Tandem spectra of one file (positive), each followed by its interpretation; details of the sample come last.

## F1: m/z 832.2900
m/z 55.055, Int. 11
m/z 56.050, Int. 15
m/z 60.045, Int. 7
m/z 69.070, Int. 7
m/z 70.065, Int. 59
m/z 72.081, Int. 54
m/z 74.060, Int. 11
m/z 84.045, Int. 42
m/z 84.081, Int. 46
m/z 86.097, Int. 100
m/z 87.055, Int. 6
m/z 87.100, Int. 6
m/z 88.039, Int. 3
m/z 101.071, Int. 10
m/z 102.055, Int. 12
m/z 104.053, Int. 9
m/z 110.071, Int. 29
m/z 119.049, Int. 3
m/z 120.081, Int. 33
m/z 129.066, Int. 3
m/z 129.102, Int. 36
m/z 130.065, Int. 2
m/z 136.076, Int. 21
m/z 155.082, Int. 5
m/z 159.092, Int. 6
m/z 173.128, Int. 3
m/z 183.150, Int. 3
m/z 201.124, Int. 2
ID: Small ions: 159.092 C10H11N2+, 136.076 C8H10NO+, 129.102 C6H13N2O+, 120.081 C8H10N+, 110.071 C5H8N3+, 102.055 C4H8NO2+, 101.071 C4H9N2O+, 87.055 C3H7N2O+, 86.097 C5H12N+, 84.081 C5H10N+, 84.045 C4H6NO+, 74.060 C3H8NO+, 72.081 C4H10N+, 70.065 C4H8N+, 69.070 C5H9+, 60.045 C2H6NO+, 56.050 C3H6N+, 55.055 C4H7+. No formula scored well. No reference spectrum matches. Retention time: 4.9 min.

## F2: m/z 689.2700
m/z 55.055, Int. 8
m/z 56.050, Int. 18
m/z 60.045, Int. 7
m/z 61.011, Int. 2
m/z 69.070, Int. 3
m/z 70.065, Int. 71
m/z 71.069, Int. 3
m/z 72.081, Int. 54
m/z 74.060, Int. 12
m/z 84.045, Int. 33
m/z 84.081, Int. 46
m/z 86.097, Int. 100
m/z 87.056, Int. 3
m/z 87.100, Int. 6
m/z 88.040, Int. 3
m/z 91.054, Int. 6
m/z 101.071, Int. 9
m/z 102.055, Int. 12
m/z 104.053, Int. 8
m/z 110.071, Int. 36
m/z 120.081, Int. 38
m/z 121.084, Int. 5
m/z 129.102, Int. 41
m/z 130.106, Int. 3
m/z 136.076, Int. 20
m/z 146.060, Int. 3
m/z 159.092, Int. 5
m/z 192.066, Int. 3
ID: Small ions: 159.092 C10H11N2+, 136.076 C8H10NO+, 129.102 C6H13N2O+, 120.081 C8H10N+, 110.071 C5H8N3+, 102.055 C4H8NO2+, 101.071 C4H9N2O+, 91.054 C7H7+, 86.097 C5H12N+, 84.081 C5H10N+, 84.045 C4H6NO+, 74.060 C3H8NO+, 72.081 C4H10N+, 70.065 C4H8N+, 60.045 C2H6NO+, 56.050 C3H6N+, 55.055 C4H7+. No formula scored well. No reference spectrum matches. Retention time: 4.5 min.

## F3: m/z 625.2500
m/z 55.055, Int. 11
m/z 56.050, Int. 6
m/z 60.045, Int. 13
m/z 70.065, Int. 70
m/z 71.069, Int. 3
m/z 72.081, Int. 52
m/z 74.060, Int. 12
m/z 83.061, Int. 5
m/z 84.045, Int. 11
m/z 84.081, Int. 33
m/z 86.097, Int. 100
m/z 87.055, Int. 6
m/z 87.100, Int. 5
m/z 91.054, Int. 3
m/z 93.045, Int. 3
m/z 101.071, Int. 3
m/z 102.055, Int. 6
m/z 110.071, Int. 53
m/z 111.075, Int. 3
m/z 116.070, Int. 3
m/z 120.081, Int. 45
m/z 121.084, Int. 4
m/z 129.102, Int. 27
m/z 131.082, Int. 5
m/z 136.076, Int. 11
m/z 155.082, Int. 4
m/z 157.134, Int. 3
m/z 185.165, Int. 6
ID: Small ions: 136.076 C8H10NO+, 131.082 C5H11N2O2+, 129.102 C6H13N2O+, 120.081 C8H10N+, 110.071 C5H8N3+, 102.055 C4H8NO2+, 87.055 C3H7N2O+, 86.097 C5H12N+, 84.081 C5H10N+, 84.045 C4H6NO+, 74.060 C3H8NO+, 72.081 C4H10N+, 70.065 C4H8N+, 60.045 C2H6NO+, 56.050 C3H6N+, 55.055 C4H7+. No formula scored well. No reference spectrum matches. Retention time: 4.4 min.

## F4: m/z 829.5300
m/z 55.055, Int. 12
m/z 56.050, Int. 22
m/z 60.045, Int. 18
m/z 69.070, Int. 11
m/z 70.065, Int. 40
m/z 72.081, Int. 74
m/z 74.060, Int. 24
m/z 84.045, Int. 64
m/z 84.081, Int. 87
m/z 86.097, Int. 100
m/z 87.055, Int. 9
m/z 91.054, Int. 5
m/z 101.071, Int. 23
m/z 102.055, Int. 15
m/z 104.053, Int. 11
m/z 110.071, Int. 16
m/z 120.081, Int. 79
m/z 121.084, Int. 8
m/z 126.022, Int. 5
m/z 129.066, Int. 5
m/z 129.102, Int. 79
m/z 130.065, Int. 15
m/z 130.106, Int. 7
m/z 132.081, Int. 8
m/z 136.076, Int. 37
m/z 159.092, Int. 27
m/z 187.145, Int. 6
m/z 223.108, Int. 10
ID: Small ions: 159.092 C10H11N2+, 136.076 C8H10NO+, 132.081 C9H10N+, 130.065 C9H8N+, 129.102 C6H13N2O+, 129.066 C5H9N2O2+, 120.081 C8H10N+, 110.071 C5H8N3+, 102.055 C4H8NO2+, 101.071 C4H9N2O+, 91.054 C7H7+, 87.055 C3H7N2O+, 86.097 C5H12N+, 84.081 C5H10N+, 84.045 C4H6NO+, 74.060 C3H8NO+, 72.081 C4H10N+, 70.065 C4H8N+, 69.070 C5H9+, 60.045 C2H6NO+, 56.050 C3H6N+, 55.055 C4H7+. No formula scored well. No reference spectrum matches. Retention time: 3.9 min.

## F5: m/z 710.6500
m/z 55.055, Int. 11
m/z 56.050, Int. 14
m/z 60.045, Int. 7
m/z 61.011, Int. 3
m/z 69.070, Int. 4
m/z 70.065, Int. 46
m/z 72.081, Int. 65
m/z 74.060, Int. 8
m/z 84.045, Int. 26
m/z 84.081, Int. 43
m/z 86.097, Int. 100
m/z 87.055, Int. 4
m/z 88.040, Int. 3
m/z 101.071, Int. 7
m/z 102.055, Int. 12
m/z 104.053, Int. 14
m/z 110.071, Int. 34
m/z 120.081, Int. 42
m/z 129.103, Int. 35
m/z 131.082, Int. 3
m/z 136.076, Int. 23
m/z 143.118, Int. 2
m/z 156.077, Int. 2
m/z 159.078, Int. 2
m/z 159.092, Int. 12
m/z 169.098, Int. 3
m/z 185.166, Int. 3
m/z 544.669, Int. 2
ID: Small ions: 159.092 C10H11N2+, 136.076 C8H10NO+, 129.103 C6H13N2O+, 120.081 C8H10N+, 110.071 C5H8N3+, 102.055 C4H8NO2+, 101.071 C4H9N2O+, 86.097 C5H12N+, 84.081 C5H10N+, 84.045 C4H6NO+, 74.060 C3H8NO+, 72.081 C4H10N+, 70.065 C4H8N+, 60.045 C2H6NO+, 56.050 C3H6N+, 55.055 C4H7+. No formula scored well. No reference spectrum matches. Retention time: 5.1 min.

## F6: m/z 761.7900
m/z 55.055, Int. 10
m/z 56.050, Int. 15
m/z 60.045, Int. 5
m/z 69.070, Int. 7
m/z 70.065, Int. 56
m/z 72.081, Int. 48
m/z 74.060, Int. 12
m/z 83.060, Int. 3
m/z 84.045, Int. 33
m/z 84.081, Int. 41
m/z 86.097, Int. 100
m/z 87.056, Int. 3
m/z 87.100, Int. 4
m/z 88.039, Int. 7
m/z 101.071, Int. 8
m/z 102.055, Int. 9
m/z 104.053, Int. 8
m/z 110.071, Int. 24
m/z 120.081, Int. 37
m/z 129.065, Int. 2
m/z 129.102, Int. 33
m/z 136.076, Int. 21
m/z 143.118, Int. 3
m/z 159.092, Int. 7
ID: Small ions: 159.092 C10H11N2+, 136.076 C8H10NO+, 129.102 C6H13N2O+, 120.081 C8H10N+, 110.071 C5H8N3+, 102.055 C4H8NO2+, 101.071 C4H9N2O+, 88.039 C3H6NO2+, 86.097 C5H12N+, 84.081 C5H10N+, 84.045 C4H6NO+, 74.060 C3H8NO+, 72.081 C4H10N+, 70.065 C4H8N+, 69.070 C5H9+, 60.045 C2H6NO+, 56.050 C3H6N+, 55.055 C4H7+. No formula scored well. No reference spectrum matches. Retention time: 5.0 min.

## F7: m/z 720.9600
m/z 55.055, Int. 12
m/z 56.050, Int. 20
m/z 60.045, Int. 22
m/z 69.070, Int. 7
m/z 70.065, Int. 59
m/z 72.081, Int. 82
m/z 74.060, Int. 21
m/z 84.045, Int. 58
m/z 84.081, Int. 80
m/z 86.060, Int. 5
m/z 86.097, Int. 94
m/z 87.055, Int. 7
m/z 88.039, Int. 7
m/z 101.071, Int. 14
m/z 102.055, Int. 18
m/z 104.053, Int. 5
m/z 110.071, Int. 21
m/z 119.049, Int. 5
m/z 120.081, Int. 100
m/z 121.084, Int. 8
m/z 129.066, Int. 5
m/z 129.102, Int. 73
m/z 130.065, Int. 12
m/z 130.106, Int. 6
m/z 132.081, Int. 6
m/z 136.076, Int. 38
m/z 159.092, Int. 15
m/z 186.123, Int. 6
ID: Small ions: 159.092 C10H11N2+, 136.076 C8H10NO+, 132.081 C9H10N+, 130.065 C9H8N+, 129.102 C6H13N2O+, 129.066 C5H9N2O2+, 120.081 C8H10N+, 110.071 C5H8N3+, 102.055 C4H8NO2+, 101.071 C4H9N2O+, 88.039 C3H6NO2+, 87.055 C3H7N2O+, 86.097 C5H12N+, 86.060 C4H8NO+, 84.081 C5H10N+, 84.045 C4H6NO+, 74.060 C3H8NO+, 72.081 C4H10N+, 70.065 C4H8N+, 69.070 C5H9+, 60.045 C2H6NO+, 56.050 C3H6N+, 55.055 C4H7+. No formula scored well. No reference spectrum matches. Retention time: 3.9 min.

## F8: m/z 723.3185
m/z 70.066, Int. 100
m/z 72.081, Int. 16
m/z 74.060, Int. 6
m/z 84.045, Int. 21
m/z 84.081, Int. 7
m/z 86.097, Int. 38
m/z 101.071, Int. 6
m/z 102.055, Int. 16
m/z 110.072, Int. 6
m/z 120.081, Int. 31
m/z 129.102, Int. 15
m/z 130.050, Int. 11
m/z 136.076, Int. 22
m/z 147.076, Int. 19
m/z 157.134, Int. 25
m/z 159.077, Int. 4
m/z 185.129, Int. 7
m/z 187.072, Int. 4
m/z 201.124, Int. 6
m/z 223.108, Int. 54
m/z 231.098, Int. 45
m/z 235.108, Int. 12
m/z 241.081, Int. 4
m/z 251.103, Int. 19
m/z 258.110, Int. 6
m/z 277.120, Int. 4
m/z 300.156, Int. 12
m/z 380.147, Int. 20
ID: Small ions: 157.134 C8H17N2O+, 147.076 C5H11N2O3+, 136.076 C8H10NO+, 130.050 C5H8NO3+, 129.102 C6H13N2O+, 120.081 C8H10N+, 102.055 C4H8NO2+, 101.071 C4H9N2O+, 86.097 C5H12N+, 84.081 C5H10N+, 84.045 C4H6NO+, 74.060 C3H8NO+, 72.081 C4H10N+, 70.066 C4H8N+. Ranked ion formulas (unconfirmed): C31H51N2O17+ 0.35. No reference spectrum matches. Retention time: 2.7 min.

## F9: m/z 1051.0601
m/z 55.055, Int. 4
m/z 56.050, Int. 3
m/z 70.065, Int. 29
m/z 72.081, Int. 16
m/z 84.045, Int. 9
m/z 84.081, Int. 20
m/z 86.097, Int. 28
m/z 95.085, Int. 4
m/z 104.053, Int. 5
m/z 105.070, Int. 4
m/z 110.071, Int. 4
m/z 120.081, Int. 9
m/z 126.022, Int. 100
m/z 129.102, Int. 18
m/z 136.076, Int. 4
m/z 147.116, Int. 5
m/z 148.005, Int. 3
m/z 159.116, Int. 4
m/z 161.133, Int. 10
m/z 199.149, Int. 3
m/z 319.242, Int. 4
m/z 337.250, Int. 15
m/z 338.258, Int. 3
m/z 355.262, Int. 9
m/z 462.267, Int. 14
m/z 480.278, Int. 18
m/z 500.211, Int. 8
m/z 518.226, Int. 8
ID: Small ions: 161.133 C12H17+, 129.102 C6H13N2O+, 120.081 C8H10N+, 86.097 C5H12N+, 84.081 C5H10N+, 84.045 C4H6NO+, 72.081 C4H10N+, 70.065 C4H8N+. No formula scored well. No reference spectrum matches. Retention time: 3.8 min.

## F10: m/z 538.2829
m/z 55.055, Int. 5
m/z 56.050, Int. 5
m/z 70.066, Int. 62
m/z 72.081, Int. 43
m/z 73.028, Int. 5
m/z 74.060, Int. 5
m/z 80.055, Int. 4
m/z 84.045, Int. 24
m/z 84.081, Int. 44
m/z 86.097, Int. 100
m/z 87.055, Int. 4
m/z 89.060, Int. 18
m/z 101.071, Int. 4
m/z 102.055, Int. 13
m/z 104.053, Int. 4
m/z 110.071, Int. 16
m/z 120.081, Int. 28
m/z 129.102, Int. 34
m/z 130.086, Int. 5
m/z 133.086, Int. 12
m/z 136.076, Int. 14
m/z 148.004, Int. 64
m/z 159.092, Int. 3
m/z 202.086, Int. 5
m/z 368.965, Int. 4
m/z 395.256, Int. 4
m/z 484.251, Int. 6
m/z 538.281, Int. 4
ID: Small ions: 129.102 C6H13N2O+, 120.081 C8H10N+, 110.071 C5H8N3+, 102.055 C4H8NO2+, 89.060 C4H9O2+, 86.097 C5H12N+, 84.081 C5H10N+, 84.045 C4H6NO+, 74.060 C3H8NO+, 72.081 C4H10N+, 70.066 C4H8N+. No formula scored well. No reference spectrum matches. Retention time: 3.6 min.

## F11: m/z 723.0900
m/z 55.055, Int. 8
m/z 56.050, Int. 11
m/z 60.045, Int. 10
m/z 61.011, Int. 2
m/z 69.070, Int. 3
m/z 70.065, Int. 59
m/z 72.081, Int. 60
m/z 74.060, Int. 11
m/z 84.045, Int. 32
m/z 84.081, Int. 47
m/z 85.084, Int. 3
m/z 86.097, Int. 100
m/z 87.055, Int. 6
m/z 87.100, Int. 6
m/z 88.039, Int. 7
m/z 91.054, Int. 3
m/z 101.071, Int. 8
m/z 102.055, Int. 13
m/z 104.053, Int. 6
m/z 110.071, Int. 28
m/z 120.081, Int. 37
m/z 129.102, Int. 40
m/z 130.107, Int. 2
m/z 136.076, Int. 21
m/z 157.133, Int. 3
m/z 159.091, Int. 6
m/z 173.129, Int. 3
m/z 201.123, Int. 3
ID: Small ions: 159.091 C10H11N2+, 136.076 C8H10NO+, 129.102 C6H13N2O+, 120.081 C8H10N+, 110.071 C5H8N3+, 102.055 C4H8NO2+, 101.071 C4H9N2O+, 88.039 C3H6NO2+, 87.055 C3H7N2O+, 86.097 C5H12N+, 84.081 C5H10N+, 84.045 C4H6NO+, 74.060 C3H8NO+, 72.081 C4H10N+, 70.065 C4H8N+, 60.045 C2H6NO+, 56.050 C3H6N+, 55.055 C4H7+. No formula scored well. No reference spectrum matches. Retention time: 4.4 min.

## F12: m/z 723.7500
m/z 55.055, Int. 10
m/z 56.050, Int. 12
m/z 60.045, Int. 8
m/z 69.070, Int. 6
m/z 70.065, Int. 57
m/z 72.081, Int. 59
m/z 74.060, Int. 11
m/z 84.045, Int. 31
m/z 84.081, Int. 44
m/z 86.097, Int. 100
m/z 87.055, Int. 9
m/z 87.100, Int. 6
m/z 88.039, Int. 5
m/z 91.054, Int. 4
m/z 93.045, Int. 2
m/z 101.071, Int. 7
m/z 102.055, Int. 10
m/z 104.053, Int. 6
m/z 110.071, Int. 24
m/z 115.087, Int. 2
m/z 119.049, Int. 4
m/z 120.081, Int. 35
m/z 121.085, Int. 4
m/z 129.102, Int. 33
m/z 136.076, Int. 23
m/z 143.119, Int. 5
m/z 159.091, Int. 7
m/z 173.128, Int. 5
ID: Small ions: 173.128 C8H17N2O2+, 136.076 C8H10NO+, 129.102 C6H13N2O+, 120.081 C8H10N+, 110.071 C5H8N3+, 102.055 C4H8NO2+, 101.071 C4H9N2O+, 88.039 C3H6NO2+, 87.055 C3H7N2O+, 86.097 C5H12N+, 84.081 C5H10N+, 84.045 C4H6NO+, 74.060 C3H8NO+, 72.081 C4H10N+, 70.065 C4H8N+, 69.070 C5H9+, 60.045 C2H6NO+, 56.050 C3H6N+, 55.055 C4H7+. Ranked ion formulas (unconfirmed): C50H95N2+ 0.31. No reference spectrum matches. Retention time: 4.6 min.

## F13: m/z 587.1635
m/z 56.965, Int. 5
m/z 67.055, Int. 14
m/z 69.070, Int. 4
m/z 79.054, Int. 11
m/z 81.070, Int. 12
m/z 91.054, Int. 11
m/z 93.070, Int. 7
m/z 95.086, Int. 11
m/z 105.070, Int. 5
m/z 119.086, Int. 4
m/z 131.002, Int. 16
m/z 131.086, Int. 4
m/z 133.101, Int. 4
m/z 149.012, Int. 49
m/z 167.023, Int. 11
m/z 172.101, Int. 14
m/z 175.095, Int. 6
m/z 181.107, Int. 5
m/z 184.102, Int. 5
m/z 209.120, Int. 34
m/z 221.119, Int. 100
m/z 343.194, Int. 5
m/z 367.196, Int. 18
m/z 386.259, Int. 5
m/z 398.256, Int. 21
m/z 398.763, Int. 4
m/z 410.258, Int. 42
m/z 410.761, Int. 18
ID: Small ions: 95.086 C7H11+, 93.070 C7H9+, 91.054 C7H7+, 81.070 C6H9+, 79.054 C6H7+, 67.055 C5H7+. No formula scored well. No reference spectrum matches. Retention time: 7.3 min.

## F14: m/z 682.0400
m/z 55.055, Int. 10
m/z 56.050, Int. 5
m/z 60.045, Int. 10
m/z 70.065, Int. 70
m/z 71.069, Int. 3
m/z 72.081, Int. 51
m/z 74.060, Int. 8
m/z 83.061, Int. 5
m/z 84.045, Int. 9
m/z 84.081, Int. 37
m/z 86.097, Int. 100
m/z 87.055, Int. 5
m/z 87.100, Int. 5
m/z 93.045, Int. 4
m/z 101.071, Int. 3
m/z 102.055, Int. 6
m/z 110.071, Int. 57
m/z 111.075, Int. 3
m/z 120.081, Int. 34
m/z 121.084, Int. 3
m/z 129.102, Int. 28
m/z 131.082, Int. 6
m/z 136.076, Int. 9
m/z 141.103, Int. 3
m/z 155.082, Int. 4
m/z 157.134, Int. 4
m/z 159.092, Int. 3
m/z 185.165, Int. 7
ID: Small ions: 136.076 C8H10NO+, 131.082 C5H11N2O2+, 129.102 C6H13N2O+, 120.081 C8H10N+, 110.071 C5H8N3+, 102.055 C4H8NO2+, 86.097 C5H12N+, 84.081 C5H10N+, 84.045 C4H6NO+, 74.060 C3H8NO+, 72.081 C4H10N+, 70.065 C4H8N+, 60.045 C2H6NO+, 56.050 C3H6N+, 55.055 C4H7+. No formula scored well. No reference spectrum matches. Retention time: 4.4 min.

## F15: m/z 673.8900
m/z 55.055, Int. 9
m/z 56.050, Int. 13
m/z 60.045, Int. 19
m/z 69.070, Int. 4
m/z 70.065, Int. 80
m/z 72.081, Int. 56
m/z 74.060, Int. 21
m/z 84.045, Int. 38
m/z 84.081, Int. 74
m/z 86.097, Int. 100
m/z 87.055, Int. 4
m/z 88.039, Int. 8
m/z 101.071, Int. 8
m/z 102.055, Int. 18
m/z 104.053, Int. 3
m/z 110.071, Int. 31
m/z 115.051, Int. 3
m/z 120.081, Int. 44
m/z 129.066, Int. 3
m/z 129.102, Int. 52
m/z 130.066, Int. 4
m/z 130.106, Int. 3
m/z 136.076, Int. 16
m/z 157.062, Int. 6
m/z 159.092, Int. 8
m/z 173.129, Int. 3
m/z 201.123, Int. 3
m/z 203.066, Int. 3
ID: Small ions: 159.092 C10H11N2+, 136.076 C8H10NO+, 129.102 C6H13N2O+, 120.081 C8H10N+, 110.071 C5H8N3+, 102.055 C4H8NO2+, 101.071 C4H9N2O+, 88.039 C3H6NO2+, 86.097 C5H12N+, 84.081 C5H10N+, 84.045 C4H6NO+, 74.060 C3H8NO+, 72.081 C4H10N+, 70.065 C4H8N+, 60.045 C2H6NO+, 56.050 C3H6N+, 55.055 C4H7+. No formula scored well. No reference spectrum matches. Retention time: 4.0 min.

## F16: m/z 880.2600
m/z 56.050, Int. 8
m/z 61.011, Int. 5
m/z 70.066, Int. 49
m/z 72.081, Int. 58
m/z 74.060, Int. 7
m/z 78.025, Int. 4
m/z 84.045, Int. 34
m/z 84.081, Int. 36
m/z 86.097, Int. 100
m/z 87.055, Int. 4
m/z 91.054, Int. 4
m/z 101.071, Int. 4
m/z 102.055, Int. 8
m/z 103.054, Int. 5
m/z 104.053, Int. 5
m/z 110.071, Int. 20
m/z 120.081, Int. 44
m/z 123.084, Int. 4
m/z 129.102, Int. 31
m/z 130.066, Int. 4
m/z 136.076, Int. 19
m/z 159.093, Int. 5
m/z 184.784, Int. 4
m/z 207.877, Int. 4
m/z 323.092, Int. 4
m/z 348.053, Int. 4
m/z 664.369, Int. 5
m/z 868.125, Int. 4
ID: Small ions: 136.076 C8H10NO+, 120.081 C8H10N+, 110.071 C5H8N3+, 102.055 C4H8NO2+, 86.097 C5H12N+, 84.081 C5H10N+, 84.045 C4H6NO+, 74.060 C3H8NO+, 72.081 C4H10N+, 70.066 C4H8N+, 56.050 C3H6N+. No formula scored well. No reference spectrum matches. Retention time: 5.7 min.

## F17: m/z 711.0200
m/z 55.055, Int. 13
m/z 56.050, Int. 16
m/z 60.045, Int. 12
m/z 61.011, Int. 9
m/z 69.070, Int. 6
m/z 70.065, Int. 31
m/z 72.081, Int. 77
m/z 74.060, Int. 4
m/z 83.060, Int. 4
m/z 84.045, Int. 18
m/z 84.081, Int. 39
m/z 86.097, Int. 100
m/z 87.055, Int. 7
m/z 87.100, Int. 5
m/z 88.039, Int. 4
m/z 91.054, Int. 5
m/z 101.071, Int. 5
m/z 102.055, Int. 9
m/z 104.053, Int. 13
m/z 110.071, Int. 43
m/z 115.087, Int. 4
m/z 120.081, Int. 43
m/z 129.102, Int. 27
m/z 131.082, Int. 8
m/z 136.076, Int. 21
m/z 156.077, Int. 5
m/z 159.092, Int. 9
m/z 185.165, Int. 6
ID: Small ions: 159.092 C10H11N2+, 136.076 C8H10NO+, 131.082 C5H11N2O2+, 129.102 C6H13N2O+, 120.081 C8H10N+, 110.071 C5H8N3+, 102.055 C4H8NO2+, 91.054 C7H7+, 87.055 C3H7N2O+, 86.097 C5H12N+, 84.081 C5H10N+, 84.045 C4H6NO+, 72.081 C4H10N+, 70.065 C4H8N+, 69.070 C5H9+, 60.045 C2H6NO+, 56.050 C3H6N+, 55.055 C4H7+. No formula scored well. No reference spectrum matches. Retention time: 4.7 min.

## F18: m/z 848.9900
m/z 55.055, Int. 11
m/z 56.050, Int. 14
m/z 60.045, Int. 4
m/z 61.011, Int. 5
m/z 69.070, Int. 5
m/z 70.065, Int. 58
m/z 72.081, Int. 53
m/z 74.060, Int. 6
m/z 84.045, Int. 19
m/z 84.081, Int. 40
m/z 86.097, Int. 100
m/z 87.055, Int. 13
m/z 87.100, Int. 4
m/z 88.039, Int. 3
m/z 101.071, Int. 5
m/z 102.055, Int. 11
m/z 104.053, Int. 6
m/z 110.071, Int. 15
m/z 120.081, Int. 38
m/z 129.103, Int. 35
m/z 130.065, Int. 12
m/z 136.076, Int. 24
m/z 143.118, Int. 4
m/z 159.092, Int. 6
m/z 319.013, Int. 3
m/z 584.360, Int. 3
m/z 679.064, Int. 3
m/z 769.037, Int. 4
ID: Small ions: 159.092 C10H11N2+, 136.076 C8H10NO+, 130.065 C9H8N+, 129.103 C6H13N2O+, 120.081 C8H10N+, 110.071 C5H8N3+, 102.055 C4H8NO2+, 101.071 C4H9N2O+, 87.055 C3H7N2O+, 86.097 C5H12N+, 84.081 C5H10N+, 84.045 C4H6NO+, 74.060 C3H8NO+, 72.081 C4H10N+, 70.065 C4H8N+, 69.070 C5H9+, 56.050 C3H6N+, 55.055 C4H7+. No formula scored well. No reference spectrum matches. Retention time: 5.6 min.

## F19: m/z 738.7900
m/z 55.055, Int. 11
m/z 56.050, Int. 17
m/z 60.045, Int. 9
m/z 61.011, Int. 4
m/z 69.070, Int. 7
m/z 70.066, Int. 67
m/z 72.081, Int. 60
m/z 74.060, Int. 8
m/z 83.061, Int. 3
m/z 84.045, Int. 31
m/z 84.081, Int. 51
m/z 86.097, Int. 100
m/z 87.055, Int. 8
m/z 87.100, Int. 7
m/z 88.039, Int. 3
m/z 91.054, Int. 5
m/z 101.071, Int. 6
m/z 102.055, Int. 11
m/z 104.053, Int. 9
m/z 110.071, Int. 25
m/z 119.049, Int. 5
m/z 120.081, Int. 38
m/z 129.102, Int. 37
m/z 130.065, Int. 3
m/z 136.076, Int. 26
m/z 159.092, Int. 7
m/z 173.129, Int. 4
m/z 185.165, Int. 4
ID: Small ions: 159.092 C10H11N2+, 136.076 C8H10NO+, 129.102 C6H13N2O+, 120.081 C8H10N+, 110.071 C5H8N3+, 102.055 C4H8NO2+, 101.071 C4H9N2O+, 87.055 C3H7N2O+, 86.097 C5H12N+, 84.081 C5H10N+, 84.045 C4H6NO+, 74.060 C3H8NO+, 72.081 C4H10N+, 70.066 C4H8N+, 69.070 C5H9+, 60.045 C2H6NO+, 56.050 C3H6N+, 55.055 C4H7+. No formula scored well. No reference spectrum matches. Retention time: 4.6 min.

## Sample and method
Sample origin: Mus musculus
MS platform: Q Exactive
Method: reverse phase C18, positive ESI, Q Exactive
Material: ileum
Extract: methanol-water (1:1)
Study: ABX 3D Mouse Plates 1-16
Repository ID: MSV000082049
